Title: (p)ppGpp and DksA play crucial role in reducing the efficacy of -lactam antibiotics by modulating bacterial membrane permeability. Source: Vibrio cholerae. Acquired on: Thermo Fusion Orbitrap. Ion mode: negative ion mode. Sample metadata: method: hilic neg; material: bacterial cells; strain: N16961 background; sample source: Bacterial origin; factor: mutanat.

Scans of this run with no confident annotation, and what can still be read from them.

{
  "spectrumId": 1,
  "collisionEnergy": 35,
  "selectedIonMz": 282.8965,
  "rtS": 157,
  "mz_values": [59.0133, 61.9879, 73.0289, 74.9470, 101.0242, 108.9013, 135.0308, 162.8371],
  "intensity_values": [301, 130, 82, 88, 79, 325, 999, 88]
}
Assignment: No confident match or formula. The spectrum may be mixed.

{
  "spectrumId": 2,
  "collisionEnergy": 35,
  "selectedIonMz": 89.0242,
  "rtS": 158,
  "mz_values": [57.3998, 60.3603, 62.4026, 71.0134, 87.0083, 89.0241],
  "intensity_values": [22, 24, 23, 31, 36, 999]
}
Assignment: Likely formula C3H6O3 ([M-H]-, ion C3H5O3-).

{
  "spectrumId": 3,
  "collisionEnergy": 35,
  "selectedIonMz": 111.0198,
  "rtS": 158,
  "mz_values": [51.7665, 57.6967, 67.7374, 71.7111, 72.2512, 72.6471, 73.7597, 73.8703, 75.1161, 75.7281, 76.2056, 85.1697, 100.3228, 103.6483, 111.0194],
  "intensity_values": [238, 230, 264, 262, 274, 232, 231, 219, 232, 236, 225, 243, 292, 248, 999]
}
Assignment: The ion is C4H3N2O2-. This scan alone may not settle the call. Some main peaks are unassigned, so the spectrum may be mixed. The spectrum may be mixed.

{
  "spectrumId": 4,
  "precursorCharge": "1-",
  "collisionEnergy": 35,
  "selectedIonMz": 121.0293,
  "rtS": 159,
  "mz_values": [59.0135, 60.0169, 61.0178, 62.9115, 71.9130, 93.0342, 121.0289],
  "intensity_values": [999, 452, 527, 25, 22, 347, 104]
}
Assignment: Likely formula C7H6O2 ([M-H]-, ion C7H5O2-).

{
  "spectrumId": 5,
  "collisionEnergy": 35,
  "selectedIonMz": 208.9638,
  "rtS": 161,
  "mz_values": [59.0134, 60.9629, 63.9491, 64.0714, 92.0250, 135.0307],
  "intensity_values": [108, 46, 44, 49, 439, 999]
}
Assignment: Unassigned.

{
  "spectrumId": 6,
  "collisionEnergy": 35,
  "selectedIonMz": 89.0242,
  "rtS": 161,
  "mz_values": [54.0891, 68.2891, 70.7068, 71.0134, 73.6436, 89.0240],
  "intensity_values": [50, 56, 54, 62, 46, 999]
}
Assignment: The ion is C3H5O3-. This scan alone may not settle the call.

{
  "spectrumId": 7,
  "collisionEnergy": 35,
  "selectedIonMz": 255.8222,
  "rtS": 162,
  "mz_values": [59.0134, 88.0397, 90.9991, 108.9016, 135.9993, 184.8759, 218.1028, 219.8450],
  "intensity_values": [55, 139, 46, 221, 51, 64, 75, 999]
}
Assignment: Likely inorganic or metal-containing ion. This scan alone may not settle the call. Estimated probability 0.78. The spectrum may be mixed.

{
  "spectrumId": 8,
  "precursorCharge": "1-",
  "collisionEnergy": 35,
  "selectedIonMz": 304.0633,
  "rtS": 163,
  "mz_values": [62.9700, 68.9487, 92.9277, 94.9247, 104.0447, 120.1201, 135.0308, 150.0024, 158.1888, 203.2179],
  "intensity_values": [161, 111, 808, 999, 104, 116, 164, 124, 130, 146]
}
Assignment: Likely inorganic or metal-containing ion. This scan alone may not settle the call. Estimated probability 0.78.

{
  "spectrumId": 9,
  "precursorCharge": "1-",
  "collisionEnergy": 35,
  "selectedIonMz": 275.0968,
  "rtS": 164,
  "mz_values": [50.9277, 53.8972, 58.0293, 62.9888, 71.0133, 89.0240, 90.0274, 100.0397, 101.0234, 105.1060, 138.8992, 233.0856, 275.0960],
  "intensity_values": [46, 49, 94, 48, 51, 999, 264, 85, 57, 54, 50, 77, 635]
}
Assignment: Likely formula C11H17NO7 ([M-H]-, ion C11H16NO7-). What was isolated is the M+1 isotope of that ion. Estimated probability 0.92.

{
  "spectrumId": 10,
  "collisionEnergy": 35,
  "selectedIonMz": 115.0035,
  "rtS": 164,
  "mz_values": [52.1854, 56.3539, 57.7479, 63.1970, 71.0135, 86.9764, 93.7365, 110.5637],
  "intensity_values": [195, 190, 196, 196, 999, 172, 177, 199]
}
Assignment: The ion is C4H3O4-. This scan alone may not settle the call. The spectrum may be mixed.

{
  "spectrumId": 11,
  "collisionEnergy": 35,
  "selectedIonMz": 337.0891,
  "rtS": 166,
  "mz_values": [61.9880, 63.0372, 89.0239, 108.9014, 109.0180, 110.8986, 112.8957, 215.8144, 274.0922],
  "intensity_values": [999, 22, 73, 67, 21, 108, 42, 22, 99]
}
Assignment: Formula candidates: C11H17N2O10- 0.77.

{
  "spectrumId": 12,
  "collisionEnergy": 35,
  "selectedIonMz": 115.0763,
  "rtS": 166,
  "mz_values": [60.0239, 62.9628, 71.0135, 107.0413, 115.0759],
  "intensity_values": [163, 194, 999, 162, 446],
  "label": ["", "", "C3H3O2- (loss of C3H8)", "", "C6H11O2- (precursor)"]
}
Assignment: The ion is C6H11O2-. This scan alone may not settle the call. Estimated probability 0.98. The spectrum may be mixed.

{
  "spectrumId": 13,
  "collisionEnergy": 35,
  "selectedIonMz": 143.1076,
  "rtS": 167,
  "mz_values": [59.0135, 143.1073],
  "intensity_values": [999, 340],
  "label": ["C2H3O2- (loss of C6H12)", "C8H15O2- (precursor)"]
}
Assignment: Likely formula C8H16O2 ([M-H]-, ion C8H15O2-). This scan alone may not settle the call. Estimated probability 0.71.
Candidates for C8H16O2 [M-H]-, with the chance of each: Hexyl acetate, CCCCCCOC(C)=O: 0.22 | something else: 0.78

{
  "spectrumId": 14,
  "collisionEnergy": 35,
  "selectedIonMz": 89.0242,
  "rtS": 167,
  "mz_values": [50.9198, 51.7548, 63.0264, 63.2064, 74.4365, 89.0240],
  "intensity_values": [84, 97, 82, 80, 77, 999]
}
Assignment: Ion formula probably C3H5O3-. This scan alone may not settle the call.

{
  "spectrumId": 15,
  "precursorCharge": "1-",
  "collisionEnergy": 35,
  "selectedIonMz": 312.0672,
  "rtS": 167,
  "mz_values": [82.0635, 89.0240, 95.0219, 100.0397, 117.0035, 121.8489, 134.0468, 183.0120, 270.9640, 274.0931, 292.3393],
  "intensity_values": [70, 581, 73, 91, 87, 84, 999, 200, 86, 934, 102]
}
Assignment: Likely formula C11H17NO7 ([M+Cl]-, ion C11H17ClNO7-). What was isolated is the M+2 isotope of that ion. Estimated probability 0.84. The spectrum may be mixed.
